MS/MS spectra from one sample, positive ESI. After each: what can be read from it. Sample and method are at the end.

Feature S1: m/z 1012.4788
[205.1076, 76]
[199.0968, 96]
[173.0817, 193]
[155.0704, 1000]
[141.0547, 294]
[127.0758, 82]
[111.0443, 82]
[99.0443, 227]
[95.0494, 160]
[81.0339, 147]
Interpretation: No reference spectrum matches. Formula: undetermined. By mass alone: 155.0704 C8H11O3+, 141.0547 C7H9O3+, 127.0758 C7H11O2+, 111.0443 C6H7O2+, 99.0443 C5H7O2+, 95.0494 C6H7O+, 81.0339 C5H5O+. It comes off at 5.9 min.

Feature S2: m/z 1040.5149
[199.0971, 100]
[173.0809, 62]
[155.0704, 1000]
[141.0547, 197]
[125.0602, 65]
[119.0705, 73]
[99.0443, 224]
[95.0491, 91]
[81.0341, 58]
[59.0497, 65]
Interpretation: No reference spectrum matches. Formula: undetermined. By mass alone: 155.0704 C8H11O3+, 141.0547 C7H9O3+, 125.0602 C7H9O2+, 119.0705 C5H11O3+, 99.0443 C5H7O2+, 95.0491 C6H7O+, 81.0341 C5H5O+, 59.0497 C3H7O+. It comes off at 5.9 min.

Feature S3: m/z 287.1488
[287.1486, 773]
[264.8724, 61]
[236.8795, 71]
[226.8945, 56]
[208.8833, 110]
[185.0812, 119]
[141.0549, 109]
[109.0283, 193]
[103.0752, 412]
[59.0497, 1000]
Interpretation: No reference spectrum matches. Formula candidates: C14H23O6+ (63% of fragment height). The first would be C14H22O6 as [M+H]+. Assuming C14H23O6+: main product ions: 185.0812 C9H13O4+, 141.0549 C7H9O3+, 109.0283 C6H5O2+, 103.0752 C5H11O2+, 59.0497 C3H7O+. It comes off at 5.9 min.

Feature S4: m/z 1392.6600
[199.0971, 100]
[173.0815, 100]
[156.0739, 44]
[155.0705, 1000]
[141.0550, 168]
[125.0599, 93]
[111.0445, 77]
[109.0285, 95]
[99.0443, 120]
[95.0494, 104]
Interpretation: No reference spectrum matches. Formula: undetermined. By mass alone: 155.0705 C8H11O3+, 141.0550 C7H9O3+, 125.0599 C7H9O2+, 111.0445 C6H7O2+, 109.0285 C6H5O2+, 99.0443 C5H7O2+, 95.0494 C6H7O+. It comes off at 5.9 min.

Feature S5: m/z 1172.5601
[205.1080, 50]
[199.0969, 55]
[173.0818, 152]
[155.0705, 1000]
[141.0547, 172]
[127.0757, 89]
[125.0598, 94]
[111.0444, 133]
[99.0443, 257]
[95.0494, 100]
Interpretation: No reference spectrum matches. Formula: undetermined. By mass alone: 155.0705 C8H11O3+, 141.0547 C7H9O3+, 127.0757 C7H11O2+, 125.0598 C7H9O2+, 111.0444 C6H7O2+, 99.0443 C5H7O2+, 95.0494 C6H7O+. It comes off at 5.9 min.

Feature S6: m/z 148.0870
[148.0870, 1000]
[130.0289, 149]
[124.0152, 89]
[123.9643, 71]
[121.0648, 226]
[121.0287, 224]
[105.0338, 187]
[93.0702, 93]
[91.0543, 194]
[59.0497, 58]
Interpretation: Best ion formula, uncertain: C8H10N3+. This spectrum alone may not be enough to confirm it. It comes off at 5.9 min.

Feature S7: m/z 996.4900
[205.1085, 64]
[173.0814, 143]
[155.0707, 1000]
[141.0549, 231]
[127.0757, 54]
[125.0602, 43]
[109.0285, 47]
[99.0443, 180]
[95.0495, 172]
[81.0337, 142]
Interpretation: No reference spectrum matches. Formula: undetermined. By mass alone: 173.0814 C8H13O4+, 155.0707 C8H11O3+, 141.0549 C7H9O3+, 127.0757 C7H11O2+, 99.0443 C5H7O2+, 95.0495 C6H7O+, 81.0337 C5H5O+. It comes off at 5.9 min.

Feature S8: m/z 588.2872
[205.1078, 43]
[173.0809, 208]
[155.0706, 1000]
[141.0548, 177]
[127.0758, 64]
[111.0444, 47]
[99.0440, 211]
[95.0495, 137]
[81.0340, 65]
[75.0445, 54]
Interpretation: Best ion formula, uncertain: C24H46NO15+. Estimated probability 0.67. It comes off at 5.9 min.
Fragment ions: 205.1078 = C9H17O5+; 173.0809 = C8H13O4+; 155.0706 = C8H11O3+; 141.0548 = C7H9O3+; 127.0758 = C7H11O2+; 111.0444 = C6H7O2+; 99.0440 = C5H7O2+; 95.0495 = C6H7O+; 81.0340 = C5H5O+; 75.0445 = C3H7O2+

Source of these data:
Species: Homo sapiens
Acquired on: Q Exactive
Run details: time: 12:00 h; extract: 80% methanol; material: saliva
Title: SEED - Saliva Dataset
